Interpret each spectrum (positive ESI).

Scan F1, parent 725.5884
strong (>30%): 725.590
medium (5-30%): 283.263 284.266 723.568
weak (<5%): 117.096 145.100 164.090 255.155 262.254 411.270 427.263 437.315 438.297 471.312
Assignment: Ion formula probably C41H82NaO8+. This ion alone may not settle the call. RT 683 s.

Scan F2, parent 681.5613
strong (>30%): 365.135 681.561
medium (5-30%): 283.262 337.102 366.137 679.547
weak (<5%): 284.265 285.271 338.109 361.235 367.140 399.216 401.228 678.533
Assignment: Reads as inorganic or metal-containing ion. A better scan would help confirm this. Confidence 0.73. RT 685 s.

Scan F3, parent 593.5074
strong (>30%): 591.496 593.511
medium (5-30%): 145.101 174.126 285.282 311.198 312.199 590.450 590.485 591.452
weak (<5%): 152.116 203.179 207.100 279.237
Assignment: Ion formula probably C35H70NaO5+. This ion alone may not settle the call. RT 685 s.

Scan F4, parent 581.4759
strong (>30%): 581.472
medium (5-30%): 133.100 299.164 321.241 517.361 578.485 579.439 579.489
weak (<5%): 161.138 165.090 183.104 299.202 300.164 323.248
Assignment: By mass alone: 133.100 C10H13+. RT 688 s.

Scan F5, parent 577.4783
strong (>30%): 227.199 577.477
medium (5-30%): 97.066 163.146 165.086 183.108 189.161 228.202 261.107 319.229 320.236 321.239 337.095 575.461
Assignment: Ion formula probably C36H65O5+. A better scan would help confirm this. Confidence 0.53. RT 688 s.
Annotated peaks: 577.477 precursor | 227.199 C14H27O2+

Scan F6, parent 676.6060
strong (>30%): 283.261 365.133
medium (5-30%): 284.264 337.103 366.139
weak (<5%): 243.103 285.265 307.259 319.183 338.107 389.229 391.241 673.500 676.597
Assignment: Likely CCCCCCCCCCCCCCCC(=O)OCCOCCOCCOCCOCCOCCCCCCCCCCCCC or a close isomer (C39H78O7, [M+NH4]+). Confidence 0.73. RT 689 s.
Annotated peaks: 283.261 C18H35O2+
Candidates for C39H78O7 [M+NH4]+, with the chance of each: CCCCCCCCCCCCCCCC(=O)OCCOCCOCCOCCOCCOCCCCCCCCCCCCC, p=0.73 | something else, p=0.27

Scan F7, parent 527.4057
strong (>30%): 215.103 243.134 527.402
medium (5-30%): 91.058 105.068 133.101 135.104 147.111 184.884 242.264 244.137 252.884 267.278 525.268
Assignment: Ion formula probably C32H56NaO4+. This ion alone may not settle the call. Confidence 0.77. RT 689 s.
Annotated peaks: 527.402 precursor | 243.134 C14H20NaO2+ | 215.103 C12H16NaO2+ | 133.101 C10H13+

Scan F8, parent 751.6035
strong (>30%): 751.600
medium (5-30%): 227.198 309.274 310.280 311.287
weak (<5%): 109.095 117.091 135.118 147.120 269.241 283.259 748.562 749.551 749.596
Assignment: By mass alone: 117.091 C6H13O2+. RT 690 s.

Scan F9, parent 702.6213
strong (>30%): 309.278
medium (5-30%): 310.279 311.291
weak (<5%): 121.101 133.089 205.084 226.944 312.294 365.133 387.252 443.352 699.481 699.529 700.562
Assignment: Ion formula probably C41H84NO7+. Confidence 0.55. RT 694 s.
Annotated peaks: 309.278 C20H37O2+

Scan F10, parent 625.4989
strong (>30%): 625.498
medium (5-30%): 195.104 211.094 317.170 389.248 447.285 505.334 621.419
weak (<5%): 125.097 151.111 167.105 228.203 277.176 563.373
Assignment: Ion formula probably C35H70NaO7+. This ion alone may not settle the call. RT 695 s.

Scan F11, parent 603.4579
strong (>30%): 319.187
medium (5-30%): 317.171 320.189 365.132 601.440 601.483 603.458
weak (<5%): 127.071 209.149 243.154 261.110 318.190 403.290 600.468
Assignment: Ion formula probably C35H64NaO6+. Confidence 0.56. RT 695 s.
Annotated peaks: 603.458 precursor | 319.187 C17H28NaO4+ | 317.171 C17H26NaO4+
Candidates for C35H64O6 [M+Na]+, with the chance of each: Longifolicin, CCCCCCCCCCCCCCC(O)C1CCC(C(O)CCC(O)CCCCCCCC2=CC(C)OC2=O)O1, p=0.04 | Murisolin, CCCCCCCCCCCCC(O)C1CCC(C(O)CCCCCCCCCCC(O)CC2=CC(C)OC2=O)O1, p=0.04 | Corossoline, CCCCCCCCCCCCC(O)C1CCC(C(O)CCCCC(O)CCCCCCCC2=CC(C)OC2=O)O1, p=0.03 | something else, p=0.89

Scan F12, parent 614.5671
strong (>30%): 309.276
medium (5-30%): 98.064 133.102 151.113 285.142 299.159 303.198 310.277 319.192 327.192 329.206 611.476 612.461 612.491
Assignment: Ion formula probably C37H76NO5+. A better scan would help confirm this. RT 695 s.

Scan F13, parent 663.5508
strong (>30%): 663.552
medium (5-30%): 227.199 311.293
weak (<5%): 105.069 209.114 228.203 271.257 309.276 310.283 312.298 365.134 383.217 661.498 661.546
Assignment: Ion formula probably C41H75O6+. A better scan would help confirm this. RT 699 s.

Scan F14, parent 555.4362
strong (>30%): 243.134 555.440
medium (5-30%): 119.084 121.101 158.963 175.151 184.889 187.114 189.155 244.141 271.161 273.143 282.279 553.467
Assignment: By mass alone: 121.101 C9H13+. Candidate ion formulas, none certain: C31H59N2O6+ (score 0.08, explains 40%). RT 700 s.

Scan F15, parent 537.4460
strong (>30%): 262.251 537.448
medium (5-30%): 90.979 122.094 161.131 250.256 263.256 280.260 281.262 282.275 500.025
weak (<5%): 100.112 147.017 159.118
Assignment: Composition C31H62NaO5+; not identified further. This ion alone may not settle the call. Some main peaks are unassigned, so the spectrum may be mixed. RT 701 s.

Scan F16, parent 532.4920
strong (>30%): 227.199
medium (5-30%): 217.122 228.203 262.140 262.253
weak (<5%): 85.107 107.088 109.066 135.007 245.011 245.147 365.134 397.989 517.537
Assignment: Tentatively 2-[2-(2-tridecoxyethoxy)ethoxy]ethyl dodecanoate, CCCCCCCCCCCCCOCCOCCOCCOC(=O)CCCCCCCCCCC or a related isomer (C31H62O5, [M+NH4]+). Class: Fatty Acyls. Confidence 0.63. RT 703 s.
Annotated peaks: 262.253 C18H32N+ | 227.199 C14H27O2+
Candidates for C31H62O5 [M+NH4]+, with the chance of each: 2-[2-(2-tridecoxyethoxy)ethoxy]ethyl dodecanoate, CCCCCCCCCCCCCOCCOCCOCCOC(=O)CCCCCCCCCCC, p=0.63 | something else, p=0.37

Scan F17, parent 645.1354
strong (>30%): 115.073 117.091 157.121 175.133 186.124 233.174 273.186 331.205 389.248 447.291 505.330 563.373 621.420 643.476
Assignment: By mass alone: 117.091 C6H13O2+. RT 704 s.

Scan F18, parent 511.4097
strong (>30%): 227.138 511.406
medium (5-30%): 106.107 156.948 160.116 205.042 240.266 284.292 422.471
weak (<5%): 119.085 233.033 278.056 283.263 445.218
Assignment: Candidate ion formulas, none certain: C29H55N2O5+ (score 0.14, explains 43%). RT 705 s.

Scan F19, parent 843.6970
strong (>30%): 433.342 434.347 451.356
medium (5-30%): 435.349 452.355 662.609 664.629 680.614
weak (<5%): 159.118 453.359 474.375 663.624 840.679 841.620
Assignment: Ion formula probably C58H92NaO2+. Confidence 0.85. RT 707 s.
Annotated peaks: 451.356 C31H47O2+ | 433.342 C29H46NaO+

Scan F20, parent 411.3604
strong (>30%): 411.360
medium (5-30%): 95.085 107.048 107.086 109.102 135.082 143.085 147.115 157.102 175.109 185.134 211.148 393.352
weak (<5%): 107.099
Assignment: Ion formula probably C29H47O+. RT 708 s.

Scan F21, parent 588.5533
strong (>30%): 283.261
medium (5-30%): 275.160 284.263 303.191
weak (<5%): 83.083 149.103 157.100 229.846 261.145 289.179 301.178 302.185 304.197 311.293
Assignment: Tentatively 2-[2-(2-tridecoxyethoxy)ethoxy]ethyl hexadecanoate, CCCCCCCCCCCCCCCC(=O)OCCOCCOCCOCCCCCCCCCCCCC or a related isomer (C35H70O5, [M+NH4]+). Confidence 0.50. RT 708 s.
Annotated peaks: 283.261 C18H35O2+
Candidates for C35H70O5 [M+NH4]+, with the chance of each: 2-[2-(2-tridecoxyethoxy)ethoxy]ethyl hexadecanoate, CCCCCCCCCCCCCCCC(=O)OCCOCCOCCOCCCCCCCCCCCCC, p=0.50 | something else, p=0.50

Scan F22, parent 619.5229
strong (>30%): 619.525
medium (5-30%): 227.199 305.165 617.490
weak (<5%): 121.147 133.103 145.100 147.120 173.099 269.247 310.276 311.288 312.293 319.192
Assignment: Ion formula probably C37H72NaO5+. This ion alone may not settle the call. RT 709 s.

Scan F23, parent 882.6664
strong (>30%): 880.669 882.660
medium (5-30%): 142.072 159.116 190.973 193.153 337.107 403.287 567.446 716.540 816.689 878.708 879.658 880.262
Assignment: By mass alone: 159.116 C12H15+. RT 710 s.

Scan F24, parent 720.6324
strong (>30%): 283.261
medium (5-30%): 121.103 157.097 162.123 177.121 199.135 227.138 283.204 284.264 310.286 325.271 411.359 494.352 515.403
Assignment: By mass alone: 162.123 C6H16N3O2+, 157.097 C7H13N2O2+. RT 713 s.

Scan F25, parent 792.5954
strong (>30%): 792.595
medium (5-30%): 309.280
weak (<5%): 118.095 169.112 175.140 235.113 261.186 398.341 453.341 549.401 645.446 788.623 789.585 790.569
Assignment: Composition C44H83NNaO9+; not identified further. This ion alone may not settle the call. RT 714 s.

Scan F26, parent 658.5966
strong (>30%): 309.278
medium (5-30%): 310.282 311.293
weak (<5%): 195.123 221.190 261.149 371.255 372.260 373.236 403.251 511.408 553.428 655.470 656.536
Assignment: Ion formula probably C39H80NO6+. Confidence 0.59. RT 718 s.
Annotated peaks: 311.293 C20H39O2+ | 309.278 C20H37O2+
Candidates for C39H76O6 [M+NH4]+, with the chance of each: CCCCCCCCC=CCCCCCCCC(=O)OCCOCCOCCOCCOCCCCCCCCCCCCC (in silico), p=0.15 | something else, p=0.85

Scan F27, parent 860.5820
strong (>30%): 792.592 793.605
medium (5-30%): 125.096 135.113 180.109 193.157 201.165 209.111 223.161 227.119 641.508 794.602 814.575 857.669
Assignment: By mass alone: 125.096 C8H13O+. RT 718 s.

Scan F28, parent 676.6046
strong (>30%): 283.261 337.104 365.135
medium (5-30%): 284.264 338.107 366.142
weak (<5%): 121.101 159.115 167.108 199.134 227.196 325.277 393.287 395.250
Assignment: Ion formula probably C39H82NO7+. RT 721 s.

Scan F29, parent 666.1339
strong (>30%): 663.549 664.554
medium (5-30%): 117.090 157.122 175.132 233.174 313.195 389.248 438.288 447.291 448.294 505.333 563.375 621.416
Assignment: By mass alone: 157.122 C9H17O2+. RT 733 s.

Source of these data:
Organism: Homo sapiens
Acquired on: maXis
Study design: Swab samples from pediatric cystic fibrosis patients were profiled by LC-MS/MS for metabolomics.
Method: maXis LC-MS/MS
Clinical group: pediatric cystic fibrosis
Data set: Pediatric CF samples
